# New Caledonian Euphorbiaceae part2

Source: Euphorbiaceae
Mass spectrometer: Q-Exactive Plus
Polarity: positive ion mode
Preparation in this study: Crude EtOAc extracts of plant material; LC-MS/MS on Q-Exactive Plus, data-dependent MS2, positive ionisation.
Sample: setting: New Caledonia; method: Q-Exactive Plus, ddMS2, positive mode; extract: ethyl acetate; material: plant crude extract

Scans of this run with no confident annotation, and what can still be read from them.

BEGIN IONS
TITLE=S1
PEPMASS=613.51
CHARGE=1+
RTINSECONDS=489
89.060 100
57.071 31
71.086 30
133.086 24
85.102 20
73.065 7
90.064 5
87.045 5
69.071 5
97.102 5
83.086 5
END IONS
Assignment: Likely formula C32H66O9 ([M+NH4]+, ion C32H70NO9+). What was isolated is the M+1 isotope of that ion.

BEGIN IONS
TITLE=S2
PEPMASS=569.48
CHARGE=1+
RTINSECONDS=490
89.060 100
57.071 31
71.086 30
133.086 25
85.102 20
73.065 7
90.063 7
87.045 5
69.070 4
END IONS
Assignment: Tentatively CCCCCCCCCCCCOCCOCCOCCOCCOCCOCCOCCOCCCC or a related isomer (C30H62O8, [M+NH4]+). Likely class: Organooxygen compounds. What was isolated is the M+1 isotope of that ion.

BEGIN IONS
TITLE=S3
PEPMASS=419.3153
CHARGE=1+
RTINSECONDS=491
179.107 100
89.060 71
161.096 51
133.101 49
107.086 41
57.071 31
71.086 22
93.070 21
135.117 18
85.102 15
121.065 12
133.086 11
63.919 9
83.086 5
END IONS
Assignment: Low-mass fragments fit 135.117 C10H15+, 133.101 C10H13+, 133.086 C6H13O3+, 121.065 C8H9O+, 107.086 C8H11+, 93.070 C7H9+, 89.060 C4H9O2+, 85.102 C6H13+, 83.086 C6H11+, 71.086 C5H11+, 57.071 C4H9+. No confident formula. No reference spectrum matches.

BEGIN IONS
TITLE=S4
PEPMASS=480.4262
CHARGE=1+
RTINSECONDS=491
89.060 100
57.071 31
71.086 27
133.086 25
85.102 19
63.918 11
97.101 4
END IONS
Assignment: Low-mass fragments fit 133.086 C6H13O3+, 89.060 C4H9O2+, 85.102 C6H13+, 71.086 C5H11+. No confident formula. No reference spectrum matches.

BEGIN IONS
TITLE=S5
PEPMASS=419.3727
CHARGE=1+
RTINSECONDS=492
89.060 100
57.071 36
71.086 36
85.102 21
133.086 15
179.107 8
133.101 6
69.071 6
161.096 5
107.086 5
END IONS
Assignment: Low-mass fragments fit 133.101 C10H13+, 133.086 C6H13O3+, 89.060 C4H9O2+, 85.102 C6H13+, 71.086 C5H11+, 69.071 C5H9+. No confident formula. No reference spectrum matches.

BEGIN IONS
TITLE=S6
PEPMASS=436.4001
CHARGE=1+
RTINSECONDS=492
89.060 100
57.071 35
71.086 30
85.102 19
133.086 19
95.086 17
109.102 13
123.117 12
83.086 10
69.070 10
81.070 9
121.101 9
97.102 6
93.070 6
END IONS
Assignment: Low-mass fragments fit 133.086 C6H13O3+, 123.117 C9H15+, 109.102 C8H13+, 97.102 C7H13+, 95.086 C7H11+, 93.070 C7H9+, 89.060 C4H9O2+, 85.102 C6H13+, 83.086 C6H11+, 81.070 C6H9+, 71.086 C5H11+, 69.070 C5H9+. No confident formula. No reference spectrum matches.

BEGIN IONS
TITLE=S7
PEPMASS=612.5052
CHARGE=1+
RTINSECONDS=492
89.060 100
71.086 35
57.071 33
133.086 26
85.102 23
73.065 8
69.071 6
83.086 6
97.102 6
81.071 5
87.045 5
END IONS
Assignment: Low-mass fragments fit 133.086 C6H13O3+, 97.102 C7H13+, 89.060 C4H9O2+, 85.102 C6H13+, 83.086 C6H11+, 73.065 C4H9O+, 71.086 C5H11+. No confident formula. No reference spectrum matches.

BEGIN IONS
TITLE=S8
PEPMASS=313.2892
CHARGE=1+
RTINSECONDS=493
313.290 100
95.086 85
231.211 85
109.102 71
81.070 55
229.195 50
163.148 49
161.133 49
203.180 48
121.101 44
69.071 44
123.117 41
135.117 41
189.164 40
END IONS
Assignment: Low-mass fragments fit 163.148 C12H19+, 161.133 C12H17+, 135.117 C10H15+, 123.117 C9H15+, 109.102 C8H13+, 95.086 C7H11+, 81.070 C6H9+, 69.071 C5H9+. No confident formula. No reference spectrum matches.

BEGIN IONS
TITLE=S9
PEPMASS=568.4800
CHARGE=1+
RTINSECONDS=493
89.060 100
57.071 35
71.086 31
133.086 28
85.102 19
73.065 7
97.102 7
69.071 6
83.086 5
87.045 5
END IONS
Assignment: Low-mass fragments fit 133.086 C6H13O3+, 97.102 C7H13+, 89.060 C4H9O2+, 85.102 C6H13+, 83.086 C6H11+, 73.065 C4H9O+, 69.071 C5H9+. No confident formula. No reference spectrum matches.

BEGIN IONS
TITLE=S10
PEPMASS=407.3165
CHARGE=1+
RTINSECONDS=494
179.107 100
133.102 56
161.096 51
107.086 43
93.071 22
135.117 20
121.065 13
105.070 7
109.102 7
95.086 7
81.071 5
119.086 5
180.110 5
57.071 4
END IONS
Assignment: Low-mass fragments fit 135.117 C10H15+, 133.102 C10H13+, 121.065 C8H9O+, 119.086 C9H11+, 109.102 C8H13+, 107.086 C8H11+, 105.070 C8H9+, 95.086 C7H11+, 93.071 C7H9+, 81.071 C6H9+. No confident formula. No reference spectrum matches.

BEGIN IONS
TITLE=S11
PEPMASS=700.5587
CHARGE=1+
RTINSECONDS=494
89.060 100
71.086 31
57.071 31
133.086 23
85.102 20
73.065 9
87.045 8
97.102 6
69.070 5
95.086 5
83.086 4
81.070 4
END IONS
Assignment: Low-mass fragments fit 133.086 C6H13O3+, 97.102 C7H13+, 95.086 C7H11+, 89.060 C4H9O2+, 87.045 C4H7O2+, 85.102 C6H13+, 73.065 C4H9O+, 71.086 C5H11+, 69.070 C5H9+. No confident formula. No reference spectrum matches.

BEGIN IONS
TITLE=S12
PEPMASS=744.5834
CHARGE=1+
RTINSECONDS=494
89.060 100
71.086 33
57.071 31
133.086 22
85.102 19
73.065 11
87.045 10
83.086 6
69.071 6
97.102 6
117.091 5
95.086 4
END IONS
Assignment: Low-mass fragments fit 133.086 C6H13O3+, 97.102 C7H13+, 89.060 C4H9O2+, 87.045 C4H7O2+, 85.102 C6H13+, 83.086 C6H11+, 73.065 C4H9O+, 71.086 C5H11+, 69.071 C5H9+. No confident formula. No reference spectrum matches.

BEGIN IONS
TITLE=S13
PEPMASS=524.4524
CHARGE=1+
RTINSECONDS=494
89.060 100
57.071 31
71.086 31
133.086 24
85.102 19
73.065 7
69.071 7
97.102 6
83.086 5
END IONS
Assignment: Low-mass fragments fit 133.086 C6H13O3+, 97.102 C7H13+, 89.060 C4H9O2+, 85.102 C6H13+, 73.065 C4H9O+, 71.086 C5H11+. No confident formula. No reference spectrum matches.

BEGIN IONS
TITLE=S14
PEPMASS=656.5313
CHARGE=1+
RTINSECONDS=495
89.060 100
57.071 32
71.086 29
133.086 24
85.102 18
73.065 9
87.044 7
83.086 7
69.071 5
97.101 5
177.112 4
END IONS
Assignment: Low-mass fragments fit 133.086 C6H13O3+, 89.060 C4H9O2+, 87.044 C4H7O2+, 85.102 C6H13+, 83.086 C6H11+, 73.065 C4H9O+, 71.086 C5H11+. No confident formula. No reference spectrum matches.

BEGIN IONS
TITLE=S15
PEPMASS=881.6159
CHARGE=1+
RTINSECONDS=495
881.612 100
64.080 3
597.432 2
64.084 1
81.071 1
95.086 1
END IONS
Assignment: Low-mass fragments fit 95.086 C7H11+, 81.071 C6H9+. No confident formula. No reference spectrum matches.

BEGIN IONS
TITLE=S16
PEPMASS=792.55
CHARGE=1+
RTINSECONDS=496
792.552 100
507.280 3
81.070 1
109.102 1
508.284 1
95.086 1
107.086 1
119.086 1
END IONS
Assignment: Low-mass fragments fit 119.086 C9H11+, 109.102 C8H13+, 107.086 C8H11+, 95.086 C7H11+, 81.070 C6H9+. No confident formula. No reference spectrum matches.

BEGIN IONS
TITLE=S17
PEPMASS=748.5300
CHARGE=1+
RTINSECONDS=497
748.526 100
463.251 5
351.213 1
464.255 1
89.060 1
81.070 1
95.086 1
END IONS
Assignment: Low-mass fragments fit 95.086 C7H11+, 89.060 C4H9O2+, 81.070 C6H9+. No confident formula. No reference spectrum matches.

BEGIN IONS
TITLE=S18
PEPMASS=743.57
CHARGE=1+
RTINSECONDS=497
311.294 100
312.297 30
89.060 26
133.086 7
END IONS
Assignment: Likely formula C38H76O12 ([M+NH4]+, ion C38H80NO12+). What was isolated is the M+1 isotope of that ion.

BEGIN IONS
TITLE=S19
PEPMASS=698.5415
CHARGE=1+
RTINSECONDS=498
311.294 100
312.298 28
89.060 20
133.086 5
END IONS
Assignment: Low-mass fragments fit 133.086 C6H13O3+, 89.060 C4H9O2+. No confident formula. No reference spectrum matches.

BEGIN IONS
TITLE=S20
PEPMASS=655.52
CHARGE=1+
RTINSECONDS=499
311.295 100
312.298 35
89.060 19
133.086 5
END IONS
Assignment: Low-mass fragments fit 133.086 C6H13O3+, 89.060 C4H9O2+. No confident formula. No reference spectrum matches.

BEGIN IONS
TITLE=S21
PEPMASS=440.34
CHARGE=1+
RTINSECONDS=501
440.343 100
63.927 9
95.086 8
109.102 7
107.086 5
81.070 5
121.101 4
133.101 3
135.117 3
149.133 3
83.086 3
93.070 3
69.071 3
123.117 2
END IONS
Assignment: Low-mass fragments fit 149.133 C11H17+, 135.117 C10H15+, 133.101 C10H13+, 123.117 C9H15+, 109.102 C8H13+, 107.086 C8H11+, 95.086 C7H11+, 93.070 C7H9+, 83.086 C6H11+, 81.070 C6H9+, 69.071 C5H9+. No confident formula. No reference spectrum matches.

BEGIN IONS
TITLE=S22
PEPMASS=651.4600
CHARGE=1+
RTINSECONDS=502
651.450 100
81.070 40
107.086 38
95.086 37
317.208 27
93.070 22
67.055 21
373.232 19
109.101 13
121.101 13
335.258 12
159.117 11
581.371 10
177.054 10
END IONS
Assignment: Low-mass fragments fit 159.117 C12H15+, 109.101 C8H13+, 107.086 C8H11+, 95.086 C7H11+, 93.070 C7H9+, 81.070 C6H9+, 67.055 C5H7+. No confident formula. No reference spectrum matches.

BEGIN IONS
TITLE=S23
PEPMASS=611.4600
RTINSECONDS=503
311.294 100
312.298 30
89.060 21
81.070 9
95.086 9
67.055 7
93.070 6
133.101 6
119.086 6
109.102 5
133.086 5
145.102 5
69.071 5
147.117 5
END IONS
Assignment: Low-mass fragments fit 133.101 C10H13+, 133.086 C6H13O3+, 119.086 C9H11+, 109.102 C8H13+, 95.086 C7H11+, 93.070 C7H9+, 89.060 C4H9O2+, 81.070 C6H9+, 67.055 C5H7+. No confident formula. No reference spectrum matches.

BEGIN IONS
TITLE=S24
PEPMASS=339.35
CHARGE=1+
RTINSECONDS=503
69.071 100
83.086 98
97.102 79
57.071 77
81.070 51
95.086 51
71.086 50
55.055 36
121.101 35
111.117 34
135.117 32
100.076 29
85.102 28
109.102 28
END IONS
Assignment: Low-mass fragments fit 135.117 C10H15+, 111.117 C8H15+, 109.102 C8H13+, 100.076 C5H10NO+, 97.102 C7H13+, 95.086 C7H11+, 85.102 C6H13+, 83.086 C6H11+, 81.070 C6H9+, 71.086 C5H11+, 69.071 C5H9+. No confident formula. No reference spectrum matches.

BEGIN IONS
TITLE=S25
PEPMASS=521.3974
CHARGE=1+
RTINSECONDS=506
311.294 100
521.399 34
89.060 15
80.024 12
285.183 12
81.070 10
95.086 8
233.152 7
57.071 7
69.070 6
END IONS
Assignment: Low-mass fragments fit 95.086 C7H11+, 89.060 C4H9O2+, 81.070 C6H9+, 80.024 C3H2N3+, 69.070 C5H9+, 57.071 C4H9+. No confident formula. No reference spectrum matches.

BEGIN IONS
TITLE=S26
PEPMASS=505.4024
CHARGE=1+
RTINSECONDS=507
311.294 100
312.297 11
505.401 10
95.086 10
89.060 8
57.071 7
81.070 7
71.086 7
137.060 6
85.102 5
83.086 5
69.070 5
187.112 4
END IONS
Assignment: Low-mass fragments fit 95.086 C7H11+, 89.060 C4H9O2+, 85.102 C6H13+, 81.070 C6H9+, 71.086 C5H11+, 57.071 C4H9+. No confident formula. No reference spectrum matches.

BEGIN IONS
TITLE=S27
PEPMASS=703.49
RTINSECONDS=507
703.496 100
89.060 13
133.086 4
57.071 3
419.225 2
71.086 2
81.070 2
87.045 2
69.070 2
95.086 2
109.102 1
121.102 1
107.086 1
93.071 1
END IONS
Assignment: Low-mass fragments fit 133.086 C6H13O3+, 109.102 C8H13+, 107.086 C8H11+, 95.086 C7H11+, 93.071 C7H9+, 89.060 C4H9O2+, 87.045 C4H7O2+, 81.070 C6H9+, 71.086 C5H11+, 69.070 C5H9+. No confident formula. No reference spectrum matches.

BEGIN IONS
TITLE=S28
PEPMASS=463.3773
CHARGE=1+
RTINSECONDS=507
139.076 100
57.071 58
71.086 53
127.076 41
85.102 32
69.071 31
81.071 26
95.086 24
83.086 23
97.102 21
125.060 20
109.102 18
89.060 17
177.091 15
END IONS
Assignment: Low-mass fragments fit 127.076 C7H11O2+, 125.060 C7H9O2+, 109.102 C8H13+, 97.102 C7H13+, 95.086 C7H11+, 89.060 C4H9O2+, 85.102 C6H13+, 83.086 C6H11+, 81.071 C6H9+, 71.086 C5H11+, 69.071 C5H9+. No confident formula. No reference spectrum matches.

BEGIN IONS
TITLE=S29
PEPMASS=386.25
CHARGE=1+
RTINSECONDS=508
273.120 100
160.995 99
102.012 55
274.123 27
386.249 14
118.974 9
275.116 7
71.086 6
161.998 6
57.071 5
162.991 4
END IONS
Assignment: Best ion formula, uncertain: C19H37N4S2+. What was isolated is the M+1 isotope of that ion.
